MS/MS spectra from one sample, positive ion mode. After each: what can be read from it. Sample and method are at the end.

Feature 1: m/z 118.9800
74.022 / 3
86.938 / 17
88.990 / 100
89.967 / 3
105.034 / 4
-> Likely inorganic or metal-containing ion. This scan alone may not settle the call. Retention time: 9.6 min.

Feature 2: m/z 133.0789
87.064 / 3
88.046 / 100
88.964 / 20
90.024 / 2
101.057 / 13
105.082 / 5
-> Best ion formula, uncertain: C5H13N2S+. This scan alone may not settle the call. Much of the strong signal is not assigned to this ion. Retention time: 9.6 min.

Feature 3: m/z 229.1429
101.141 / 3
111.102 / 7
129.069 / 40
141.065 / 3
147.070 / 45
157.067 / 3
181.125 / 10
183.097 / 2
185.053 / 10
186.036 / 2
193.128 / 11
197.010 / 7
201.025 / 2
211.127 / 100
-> Likely formula C12H20O4 ([M+H]+, ion C12H21O4+). Much of the strong signal is not assigned to this ion. Retention time: 9.6 min.

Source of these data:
Source: Homo sapiens
Instrument: LTQ Orbitrap Velos (Thermo Scientific)
Study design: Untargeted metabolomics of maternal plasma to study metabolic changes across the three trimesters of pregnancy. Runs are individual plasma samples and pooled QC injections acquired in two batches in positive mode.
Material: maternal plasma
Project: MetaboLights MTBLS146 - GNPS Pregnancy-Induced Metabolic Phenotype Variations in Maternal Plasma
Tags: Homo sapiens
Repository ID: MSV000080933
